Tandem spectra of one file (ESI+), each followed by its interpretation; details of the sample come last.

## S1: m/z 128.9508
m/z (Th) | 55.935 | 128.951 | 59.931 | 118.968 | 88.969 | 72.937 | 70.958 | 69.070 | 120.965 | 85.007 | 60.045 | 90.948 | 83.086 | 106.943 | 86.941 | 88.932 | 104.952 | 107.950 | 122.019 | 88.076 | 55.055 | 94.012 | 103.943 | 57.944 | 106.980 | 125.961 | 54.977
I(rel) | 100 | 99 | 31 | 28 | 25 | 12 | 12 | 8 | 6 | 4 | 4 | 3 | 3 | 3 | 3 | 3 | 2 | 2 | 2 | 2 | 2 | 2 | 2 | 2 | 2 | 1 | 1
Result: Likely inorganic or metal-containing ion. (p = 0.80). Elutes at 7.1 min.

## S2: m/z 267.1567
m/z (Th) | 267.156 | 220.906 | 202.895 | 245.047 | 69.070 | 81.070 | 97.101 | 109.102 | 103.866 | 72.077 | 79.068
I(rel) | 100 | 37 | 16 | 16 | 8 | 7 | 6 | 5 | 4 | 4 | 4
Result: Fragments with one fitting formula: 109.102 C8H13+, 97.101 C7H13+, 81.070 C6H9+, 69.070 C5H9+. No formula scored well. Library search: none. Elutes at 7.0 min.

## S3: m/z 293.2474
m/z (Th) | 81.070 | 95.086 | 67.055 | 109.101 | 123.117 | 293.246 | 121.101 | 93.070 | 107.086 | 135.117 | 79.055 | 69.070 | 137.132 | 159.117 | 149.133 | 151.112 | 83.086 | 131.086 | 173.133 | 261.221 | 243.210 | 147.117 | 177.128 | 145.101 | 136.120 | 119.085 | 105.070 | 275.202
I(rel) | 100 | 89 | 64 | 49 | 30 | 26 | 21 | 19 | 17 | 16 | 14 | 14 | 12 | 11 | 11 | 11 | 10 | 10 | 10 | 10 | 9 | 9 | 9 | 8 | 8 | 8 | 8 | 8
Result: Tentatively the lipid FA 18:3 methyl ester (C19H32O2, [M+H]+). (p = 0.59). Elutes at 7.1 min.
Fragment ions: 67.055: C5H7+ | 69.070: C5H9+ | 79.055: C6H7+ | 81.070: C6H9+ | 83.086: C6H11+ | 93.070: C7H9+ | 95.086: C7H11+ | 105.070: C8H9+ | 107.086: C8H11+ | 109.101: C8H13+ | 119.085: C9H11+ | 121.101: C9H13+ | 123.117: C9H15+ | 131.086: C10H11+ | 135.117: C10H15+ | 137.132: C10H17+ | 145.101: C11H13+ | 147.117: C11H15+ | 149.133: C11H17+ | 151.112: C10H15O+ | 159.117: C12H15+ | 177.128: C12H17O+ | 243.210: C18H27+ | 261.221: C18H29O+ | 293.246: C19H33O2+ precursor

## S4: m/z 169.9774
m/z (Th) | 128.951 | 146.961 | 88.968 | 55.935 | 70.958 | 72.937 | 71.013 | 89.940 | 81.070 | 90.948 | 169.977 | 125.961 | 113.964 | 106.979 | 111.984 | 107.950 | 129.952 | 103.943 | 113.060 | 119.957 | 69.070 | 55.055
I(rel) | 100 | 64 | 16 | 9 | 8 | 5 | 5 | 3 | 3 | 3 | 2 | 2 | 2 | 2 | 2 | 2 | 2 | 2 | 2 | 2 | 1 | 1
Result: Likely inorganic or metal-containing ion. (p = 0.80). Elutes at 7.1 min.

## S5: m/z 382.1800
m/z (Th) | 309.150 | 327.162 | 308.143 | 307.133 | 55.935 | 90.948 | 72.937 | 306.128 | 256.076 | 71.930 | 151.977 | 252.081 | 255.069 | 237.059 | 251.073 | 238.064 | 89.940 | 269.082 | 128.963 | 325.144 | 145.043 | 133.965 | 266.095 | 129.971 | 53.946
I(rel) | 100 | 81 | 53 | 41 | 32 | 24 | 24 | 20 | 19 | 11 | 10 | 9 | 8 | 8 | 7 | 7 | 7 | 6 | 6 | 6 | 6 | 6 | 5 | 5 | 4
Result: Probably not a sample metabolite as such: iron adduct ion, FeC16H37NO3Cl+. (p = 0.69). Elutes at 7.1 min.

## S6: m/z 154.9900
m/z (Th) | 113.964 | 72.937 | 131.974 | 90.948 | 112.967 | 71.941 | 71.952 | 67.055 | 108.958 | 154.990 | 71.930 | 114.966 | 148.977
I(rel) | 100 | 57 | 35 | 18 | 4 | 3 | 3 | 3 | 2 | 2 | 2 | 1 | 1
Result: Likely inorganic or metal-containing ion. (p = 0.80). Elutes at 7.2 min.

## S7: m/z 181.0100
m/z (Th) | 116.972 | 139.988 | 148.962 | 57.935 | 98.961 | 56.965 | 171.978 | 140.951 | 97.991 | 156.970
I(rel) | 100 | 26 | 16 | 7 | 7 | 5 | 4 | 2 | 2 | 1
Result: Likely inorganic or metal-containing ion. (p = 0.80). Elutes at 7.2 min.

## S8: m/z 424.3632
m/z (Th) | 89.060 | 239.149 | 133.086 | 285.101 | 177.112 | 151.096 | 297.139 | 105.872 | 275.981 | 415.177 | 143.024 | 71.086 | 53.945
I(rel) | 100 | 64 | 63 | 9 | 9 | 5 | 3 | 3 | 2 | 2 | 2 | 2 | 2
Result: Likely Laureth-5, CCCCCCCCCCCCOCCOCCOCCOCCOCCO or a close isomer (C22H46O6, [M+NH4]+). Class: Organooxygen compounds. (p = 0.77). Elutes at 7.0 min.
Chance of each structure for C22H46O6 [M+NH4]+: Laureth-5, CCCCCCCCCCCCOCCOCCOCCOCCOCCO 48% | CCCCCCCCCCC(C)OCCOCCOCCOCCOCCO 17% | CCCCCCCCCC(CC)OCCOCCOCCOCCOCCO 9% | CCCCCCCC(CCCC)OCCOCCOCCOCCOCCO 4% | other 22%
Fragment ions: 151.096: C6H15O4+ | 239.149: C10H23O6+

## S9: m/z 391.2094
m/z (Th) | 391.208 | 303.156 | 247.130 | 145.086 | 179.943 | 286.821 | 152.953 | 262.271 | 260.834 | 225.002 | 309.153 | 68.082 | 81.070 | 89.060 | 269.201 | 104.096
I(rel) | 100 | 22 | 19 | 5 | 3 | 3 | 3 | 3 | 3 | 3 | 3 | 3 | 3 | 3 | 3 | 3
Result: Tentative composition C20H32NaO6+. (p = 0.89). Elutes at 7.2 min.
Fragment ions: 81.070: C6H9+ | 89.060: C4H9O2+ | 145.086: C7H13O3+ | 247.130: C13H20NaO3+ | 303.156: C16H24NaO4+ | 391.208: C20H32NaO6+ precursor

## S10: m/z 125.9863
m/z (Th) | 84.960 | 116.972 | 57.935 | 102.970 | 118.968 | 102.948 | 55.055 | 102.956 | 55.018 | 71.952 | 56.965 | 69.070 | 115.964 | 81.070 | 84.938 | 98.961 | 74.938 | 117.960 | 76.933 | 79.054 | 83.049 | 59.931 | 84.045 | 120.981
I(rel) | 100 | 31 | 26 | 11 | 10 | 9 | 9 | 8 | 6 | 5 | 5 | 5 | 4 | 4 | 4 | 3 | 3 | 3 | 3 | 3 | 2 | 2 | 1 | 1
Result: Likely inorganic or metal-containing ion. (p = 0.80). Elutes at 7.1 min.

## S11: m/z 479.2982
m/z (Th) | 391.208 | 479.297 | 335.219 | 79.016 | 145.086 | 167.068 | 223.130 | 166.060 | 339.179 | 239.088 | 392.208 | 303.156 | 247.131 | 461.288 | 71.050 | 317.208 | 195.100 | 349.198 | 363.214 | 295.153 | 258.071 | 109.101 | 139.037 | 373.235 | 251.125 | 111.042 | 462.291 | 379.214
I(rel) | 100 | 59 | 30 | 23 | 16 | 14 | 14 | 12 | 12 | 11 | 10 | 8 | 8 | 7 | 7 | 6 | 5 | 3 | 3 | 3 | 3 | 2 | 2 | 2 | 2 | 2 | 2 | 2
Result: Tentative composition C25H44NaO7+. This ion alone may not settle the call. (p = 0.55). Elutes at 7.2 min.
Fragment ions: 71.050: C4H7O+ | 79.016: C3H4NaO+ | 145.086: C7H13O3+ | 167.068: C7H12NaO3+ | 195.100: C9H16NaO3+ | 223.130: C11H20NaO3+ | 239.088: C10H16NaO5+ | 247.131: C13H20NaO3+ | 303.156: C16H24NaO4+ | 317.208: C18H30NaO3+ | 335.219: C18H32NaO4+ | 339.179: C18H27O6+ | 461.288: C25H42NaO6+ | 479.297: C25H44NaO7+ precursor

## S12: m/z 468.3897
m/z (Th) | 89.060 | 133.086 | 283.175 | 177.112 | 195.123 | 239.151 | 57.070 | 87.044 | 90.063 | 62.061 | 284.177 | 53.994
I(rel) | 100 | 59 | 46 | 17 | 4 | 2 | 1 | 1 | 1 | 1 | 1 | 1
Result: Ion C24H54NO7+, likely [M+NH4]+ of C24H50O7; structure open. Class: Organooxygen compounds. (p = 0.90). Elutes at 7.0 min.
Chance of each structure for C24H50O7 [M+NH4]+: Hexaethylene glycol monododecyl ether, CCCCCCCCCCCCOCCOCCOCCOCCOCCOCCO 15% | CCCCCCCCCCC(C)OCCOCCOCCOCCOCCOCCO (in silico) 5% | CCCCCCCC(CCCC)OCCOCCOCCOCCOCCOCCO 4% | other 76%
Fragment ions: 195.123: C8H19O5+ | 283.175: C12H27O7+

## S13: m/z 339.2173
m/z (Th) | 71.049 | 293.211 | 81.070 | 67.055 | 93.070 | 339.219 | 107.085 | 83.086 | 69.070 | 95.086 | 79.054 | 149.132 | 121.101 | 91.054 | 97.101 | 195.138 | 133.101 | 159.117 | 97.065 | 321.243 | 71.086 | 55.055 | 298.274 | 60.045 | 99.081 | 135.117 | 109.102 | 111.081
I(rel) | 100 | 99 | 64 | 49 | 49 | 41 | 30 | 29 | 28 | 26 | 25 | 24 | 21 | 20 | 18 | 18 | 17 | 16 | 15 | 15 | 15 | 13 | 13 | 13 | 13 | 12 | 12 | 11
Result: Tentative composition C19H31O5+. (p = 0.79). Elutes at 7.2 min.
Fragment ions: 55.055: C4H7+ | 67.055: C5H7+ | 69.070: C5H9+ | 71.049: C4H7O+ | 71.086: C5H11+ | 79.054: C6H7+ | 81.070: C6H9+ | 83.086: C6H11+ | 91.054: C7H7+ | 93.070: C7H9+ | 95.086: C7H11+ | 97.065: C6H9O+ | 97.101: C7H13+ | 99.081: C6H11O+ | 107.085: C8H11+ | 109.102: C8H13+ | 111.081: C7H11O+ | 121.101: C9H13+ | 133.101: C10H13+ | 135.117: C10H15+ | 149.132: C11H17+ | 159.117: C12H15+ | 195.138: C12H19O2+ | 293.211: C18H29O3+ | 339.219: C19H31O5+ precursor

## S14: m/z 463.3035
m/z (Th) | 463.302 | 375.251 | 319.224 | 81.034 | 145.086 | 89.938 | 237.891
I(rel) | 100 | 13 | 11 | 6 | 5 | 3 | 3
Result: Tentative composition C25H44NaO6+. Elutes at 7.1 min.
Fragment ions: 81.034: C5H5O+ | 145.086: C7H13O3+ | 319.224: C18H32NaO3+ | 375.251: C21H36NaO4+ | 463.302: C25H44NaO6+ precursor

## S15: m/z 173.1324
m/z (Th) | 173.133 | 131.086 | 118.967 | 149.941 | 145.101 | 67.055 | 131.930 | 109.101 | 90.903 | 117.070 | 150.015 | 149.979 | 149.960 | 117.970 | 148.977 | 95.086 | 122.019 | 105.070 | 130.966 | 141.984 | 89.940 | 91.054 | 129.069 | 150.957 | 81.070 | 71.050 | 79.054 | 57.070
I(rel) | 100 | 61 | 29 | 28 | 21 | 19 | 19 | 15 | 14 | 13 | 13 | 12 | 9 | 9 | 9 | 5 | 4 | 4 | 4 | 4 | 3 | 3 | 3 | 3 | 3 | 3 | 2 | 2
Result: Ion formula C13H17+; adduct and structure open. A better scan would help confirm this. Elutes at 7.1 min.

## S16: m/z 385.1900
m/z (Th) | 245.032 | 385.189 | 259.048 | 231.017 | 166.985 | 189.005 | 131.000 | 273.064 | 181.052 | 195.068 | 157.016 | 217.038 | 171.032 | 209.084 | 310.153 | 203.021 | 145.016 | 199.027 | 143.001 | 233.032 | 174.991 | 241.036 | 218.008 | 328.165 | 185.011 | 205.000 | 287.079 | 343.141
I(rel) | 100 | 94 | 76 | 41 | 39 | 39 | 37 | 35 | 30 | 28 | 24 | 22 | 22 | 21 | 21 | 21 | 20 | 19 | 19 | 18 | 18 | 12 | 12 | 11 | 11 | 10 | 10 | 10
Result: Likely metal adduct ion. (p = 0.84). Elutes at 7.1 min.

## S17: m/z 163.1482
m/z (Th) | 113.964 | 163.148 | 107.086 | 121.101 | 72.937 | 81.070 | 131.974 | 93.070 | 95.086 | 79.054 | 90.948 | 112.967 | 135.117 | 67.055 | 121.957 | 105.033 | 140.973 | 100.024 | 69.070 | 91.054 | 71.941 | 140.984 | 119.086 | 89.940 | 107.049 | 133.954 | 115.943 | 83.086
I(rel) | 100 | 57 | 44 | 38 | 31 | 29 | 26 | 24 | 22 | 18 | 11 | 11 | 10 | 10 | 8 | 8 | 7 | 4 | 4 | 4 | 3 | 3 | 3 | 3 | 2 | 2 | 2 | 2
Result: Tentative composition C12H19+. Elutes at 7.1 min.

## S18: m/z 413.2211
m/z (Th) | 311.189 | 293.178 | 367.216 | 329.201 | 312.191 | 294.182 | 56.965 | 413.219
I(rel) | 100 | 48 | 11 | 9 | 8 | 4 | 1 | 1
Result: Mass differences fit CH2O2 to 367.216. Tentative formulas, best first: C27H29N2O2+ (80% of fragment height). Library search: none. Elutes at 7.1 min.

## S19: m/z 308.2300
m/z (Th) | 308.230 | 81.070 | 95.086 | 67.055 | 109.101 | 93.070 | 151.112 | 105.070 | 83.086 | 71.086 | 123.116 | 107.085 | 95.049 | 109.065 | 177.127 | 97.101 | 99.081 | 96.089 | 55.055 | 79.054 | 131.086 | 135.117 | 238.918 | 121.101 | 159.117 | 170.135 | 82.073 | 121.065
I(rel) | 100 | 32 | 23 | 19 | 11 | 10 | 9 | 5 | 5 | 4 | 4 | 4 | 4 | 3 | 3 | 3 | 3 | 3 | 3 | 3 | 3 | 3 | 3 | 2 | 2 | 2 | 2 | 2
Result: Ion formula C19H31O3+; adduct and structure open. The selected precursor is its M+1 isotope peak. (p = 0.93). Elutes at 7.0 min.

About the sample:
Sample origin: Mus musculus
Mass spectrometer: Q Exactive
Preparation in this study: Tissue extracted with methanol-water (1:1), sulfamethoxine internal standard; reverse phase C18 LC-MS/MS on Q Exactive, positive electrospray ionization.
Run details: extract: methanol-water (1:1); method: C18 reverse phase, positive ESI, Q Exactive; material: ovary; sex: female
Title: ABX 3D Mouse Plates 17-21
Tags: Antibiotics, mouse models
